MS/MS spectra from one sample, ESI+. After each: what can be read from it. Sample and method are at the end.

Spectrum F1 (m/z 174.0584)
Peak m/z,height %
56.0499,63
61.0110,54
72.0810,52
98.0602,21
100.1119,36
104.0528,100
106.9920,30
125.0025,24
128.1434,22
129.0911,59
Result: [M+H-H2O]+ of C7H13NO3S, probably N-acetyl-dl-methionine, CSCCC(NC(C)=O)C(=O)O. Confidence 0.72. Eluted at 69 s.
Chance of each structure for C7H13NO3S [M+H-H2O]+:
N-acetyl-dl-methionine, CSCCC(NC(C)=O)C(=O)O (0.72)
something else (0.28)
Peak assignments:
m/z 104.0528 C4H10NS+
m/z 98.0602 C5H8NO+
m/z 72.0810 C4H10N+
m/z 61.0110 C2H5S+
m/z 56.0499 C3H6N+

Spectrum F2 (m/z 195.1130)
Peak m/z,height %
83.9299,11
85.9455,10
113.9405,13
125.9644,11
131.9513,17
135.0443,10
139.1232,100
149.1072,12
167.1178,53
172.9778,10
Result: Tentatively O=C1C2CCCN2C(=O)C2CCCN12 or a related isomer (C10H14N2O2, [M+H]+). Confidence 0.56. Eluted at 86 s.
Chance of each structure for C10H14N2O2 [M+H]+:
O=C1C2CCCN2C(=O)C2CCCN12 (0.56)
something else (0.44)
Peak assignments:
m/z 167.1178 C9H15N2O+
m/z 149.1072 C9H13N2+
m/z 139.1232 C8H15N2+
m/z 135.0443 C8H7O2+

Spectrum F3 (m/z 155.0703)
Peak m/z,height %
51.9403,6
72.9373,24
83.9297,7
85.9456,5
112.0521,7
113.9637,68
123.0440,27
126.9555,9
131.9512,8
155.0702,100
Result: Best ion formula, uncertain: C8H11O3+. The call may need more than this one scan. Eluted at 142 s.

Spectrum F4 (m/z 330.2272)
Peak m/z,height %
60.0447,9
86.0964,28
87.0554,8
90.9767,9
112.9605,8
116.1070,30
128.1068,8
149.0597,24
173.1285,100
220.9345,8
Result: Best ion formula, uncertain: C17H32NO5+. A better scan would help confirm this. Much of the strong signal is not assigned to this ion. Eluted at 151 s.

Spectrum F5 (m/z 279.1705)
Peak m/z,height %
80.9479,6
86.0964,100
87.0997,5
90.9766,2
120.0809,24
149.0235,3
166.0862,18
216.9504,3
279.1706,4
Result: Tentatively H-Leu-Phe-OH, CC(C)CC(N)C(=O)NC(Cc1ccccc1)C(=O)O or a related isomer (C15H22N2O3, [M+H]+). Confidence 0.52. Eluted at 156 s.
Chance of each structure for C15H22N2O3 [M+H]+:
H-Leu-Phe-OH, CC(C)CC(N)C(=O)NC(Cc1ccccc1)C(=O)O (0.52)
H-Ile-Phe, CCC(C)C(N)C(=O)NC(Cc1ccccc1)C(=O)O (0.06)
something else (0.42)
Peak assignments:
m/z 279.1706 precursor
m/z 166.0862 C9H12NO2+
m/z 120.0809 C8H10N+
m/z 86.0964 C5H12N+

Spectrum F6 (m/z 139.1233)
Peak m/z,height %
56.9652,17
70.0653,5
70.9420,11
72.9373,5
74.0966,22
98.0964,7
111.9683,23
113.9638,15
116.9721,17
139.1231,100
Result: Best ion formula, uncertain: C8H15N2+. The call may need more than this one scan. Eluted at 164 s.

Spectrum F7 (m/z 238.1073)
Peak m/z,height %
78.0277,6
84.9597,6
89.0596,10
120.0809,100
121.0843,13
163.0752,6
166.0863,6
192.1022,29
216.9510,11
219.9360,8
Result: [M+H]+ of C12H15NO4; best candidate, uncertain: N-lactoyl-phenylalanine, CC(O)C(=O)NC(Cc1ccccc1)C(=O)O. A better scan would help confirm this. Confidence 0.62. Eluted at 168 s.
Chance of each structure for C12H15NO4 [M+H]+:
N-lactoyl-phenylalanine, CC(O)C(=O)NC(Cc1ccccc1)C(=O)O (0.62)
something else (0.38)
Peak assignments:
m/z 192.1022 C11H14NO2+
m/z 166.0863 C9H12NO2+
m/z 163.0752 C10H11O2+
m/z 120.0809 C8H10N+
m/z 89.0596 C4H9O2+

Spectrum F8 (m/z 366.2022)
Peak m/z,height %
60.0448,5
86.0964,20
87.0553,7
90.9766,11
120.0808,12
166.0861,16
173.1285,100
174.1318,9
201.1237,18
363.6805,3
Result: Tentatively Ser-Leu-Phe, CC(C)CC(NC(=O)C(N)CO)C(=O)NC(Cc1ccccc1)C(=O)O or a related isomer (C18H27N3O5, [M+H]+). Class: Polypeptides. Confidence 0.53. Eluted at 169 s.
Chance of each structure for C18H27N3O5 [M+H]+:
Ser-Leu-Phe, CC(C)CC(NC(=O)C(N)CO)C(=O)NC(Cc1ccccc1)C(=O)O (0.26)
Ser-Ile-Phe, CCC(C)C(NC(=O)C(N)CO)C(=O)NC(Cc1ccccc1)C(=O)O (0.07)
something else (0.67)
Peak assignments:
m/z 201.1237 C9H17N2O3+
m/z 173.1285 C8H17N2O2+
m/z 166.0861 C9H12NO2+
m/z 120.0808 C8H10N+
m/z 87.0553 C3H7N2O+
m/z 86.0964 C5H12N+
m/z 60.0448 C2H6NO+

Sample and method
Organism or sample type: Mus sp.
MS platform: Q Exactive
Sample: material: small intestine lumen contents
Study: Mice GI lumen contents
Tags: Metabolomics, Mice, Mice GI contents
